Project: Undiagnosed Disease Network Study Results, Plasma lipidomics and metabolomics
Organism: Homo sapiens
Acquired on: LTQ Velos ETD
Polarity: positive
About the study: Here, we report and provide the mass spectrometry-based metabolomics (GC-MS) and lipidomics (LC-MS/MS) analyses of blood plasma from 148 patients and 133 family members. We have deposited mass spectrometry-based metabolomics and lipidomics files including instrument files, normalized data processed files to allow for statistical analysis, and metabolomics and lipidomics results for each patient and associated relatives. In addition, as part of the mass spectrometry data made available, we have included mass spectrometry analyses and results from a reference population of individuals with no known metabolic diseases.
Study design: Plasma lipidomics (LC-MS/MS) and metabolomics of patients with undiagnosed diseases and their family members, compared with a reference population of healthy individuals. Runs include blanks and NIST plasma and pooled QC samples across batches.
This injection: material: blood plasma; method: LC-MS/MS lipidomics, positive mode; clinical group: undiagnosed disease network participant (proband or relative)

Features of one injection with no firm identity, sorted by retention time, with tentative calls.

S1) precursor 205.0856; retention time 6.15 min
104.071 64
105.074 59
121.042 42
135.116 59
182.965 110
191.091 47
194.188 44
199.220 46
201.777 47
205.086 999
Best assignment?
Tentative composition C12H13O3+. A better scan would help confirm this.

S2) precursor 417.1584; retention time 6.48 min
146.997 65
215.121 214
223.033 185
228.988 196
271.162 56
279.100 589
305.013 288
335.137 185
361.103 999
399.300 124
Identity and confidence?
Tentative composition C19H31O6P2+. A better scan would help confirm this. Some main peaks are unassigned, so the spectrum may be mixed.

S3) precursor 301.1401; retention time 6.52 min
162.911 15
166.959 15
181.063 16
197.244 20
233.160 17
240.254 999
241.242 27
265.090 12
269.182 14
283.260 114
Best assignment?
Ion formula C16H22NaO4+; adduct and structure open. Another ion of the same compound would help confirm this. Some main peaks are unassigned, so the spectrum may be mixed.

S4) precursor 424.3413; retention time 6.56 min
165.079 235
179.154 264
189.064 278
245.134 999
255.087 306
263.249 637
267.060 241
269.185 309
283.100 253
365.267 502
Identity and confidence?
No confident formula. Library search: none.

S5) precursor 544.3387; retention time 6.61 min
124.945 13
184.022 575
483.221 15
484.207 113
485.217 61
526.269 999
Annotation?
Ion formula C28H51NO7P+; adduct and structure open. A better scan would help confirm this. Some main peaks are unassigned, so the spectrum may be mixed.

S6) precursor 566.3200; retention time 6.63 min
104.107 386 C5H14NO+
146.982 52 C2H5NaO4P+
361.273 12
383.256 22
507.248 999 C25H41NaO7P+ (loss of C3H9N)
566.322 168 C28H50NNaO7P+ (precursor)
Which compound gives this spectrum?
Probably LPC 20:4, C28H50NO7P, as [M+Na]+. Estimated probability 0.89.

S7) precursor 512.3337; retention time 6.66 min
104.107 745 C5H14NO+
125.000 19
184.073 999 C5H15NO4P+
199.037 10
258.110 43 C8H21NO6P+
329.269 24
494.324 118 C24H49NO7P+ (loss of H2O)
512.334 540 C24H51NO8P+ (precursor)
Best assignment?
A weak lead: LPC 16:0;O, C24H50NO8P, [M+H]+. Estimated probability 0.97.

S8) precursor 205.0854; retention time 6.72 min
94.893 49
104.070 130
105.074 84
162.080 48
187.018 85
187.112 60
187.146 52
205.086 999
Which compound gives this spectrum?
Tentative composition C12H13O3+. A better scan would help confirm this.

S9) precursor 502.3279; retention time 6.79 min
95.085 7 C7H11+
125.000 35 C2H6O4P+
163.016 63 C5H8O4P+
181.026 25 C5H10O5P+
184.074 16 C5H15NO4P+
263.237 7 C18H31O+
361.274 16 C23H37O3+
443.256 172 C23H40O6P+ (loss of C3H9N)
444.259 33
502.330 999 C26H49NO6P+ (precursor)
What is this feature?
Tentative composition C26H49NO6P+. Estimated probability 0.88.

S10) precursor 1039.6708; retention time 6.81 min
104.107 564 C5H14NO+
125.000 30
184.073 998 C5H15NO4P+
185.077 14
258.110 29
337.274 23
502.330 176
503.333 13
520.340 999
521.342 79
Best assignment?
Tentative composition C52H101N2O14P2+. Class: Glycerophospholipids. Estimated probability 0.84.

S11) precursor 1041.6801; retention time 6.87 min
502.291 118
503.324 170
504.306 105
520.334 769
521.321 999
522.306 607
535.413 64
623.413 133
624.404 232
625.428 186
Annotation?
Tentative composition C52H101N2O14P2+. What was isolated is the M+2 isotope of that ion.

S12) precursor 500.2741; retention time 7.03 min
120.966 28
145.998 20
164.008 17
195.003 28
337.274 74 C21H37O3+
359.255 18
377.266 19
439.222 130 C21H37NaO6P+ (loss of C2H7NO)
457.139 16
457.233 999 C21H39NaO7P+ (loss of C2H5N)
Best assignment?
A weak lead: LPE 18:2, C23H44NO7P, [M+Na]+. Estimated probability 0.53.

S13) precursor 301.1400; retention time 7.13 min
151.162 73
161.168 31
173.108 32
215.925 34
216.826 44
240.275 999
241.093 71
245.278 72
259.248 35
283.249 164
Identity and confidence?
Ion formula C16H22NaO4+; adduct and structure open. Another ion of the same compound would help confirm this. Some main peaks are unassigned, so the spectrum may be mixed.

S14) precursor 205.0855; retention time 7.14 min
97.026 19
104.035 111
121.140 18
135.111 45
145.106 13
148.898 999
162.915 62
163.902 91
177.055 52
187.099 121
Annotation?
Tentative composition C12H13O3+. A better scan would help confirm this. Some main peaks are unassigned, so the spectrum may be mixed.

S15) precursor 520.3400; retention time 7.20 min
104.107 365 C5H14NO+
146.982 69
184.073 999 C5H15NO4P+
258.110 26
314.277 25
315.280 27
460.252 31
461.254 57
502.330 83 C26H49NO6P+ (loss of H2O)
520.339 196 C26H51NO7P+ (precursor)
What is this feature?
C26H51NO7P+; most likely C26H50NO7P as [M+H]+. No structure assigned. Class: Glycerophospholipids. Estimated probability 0.96.
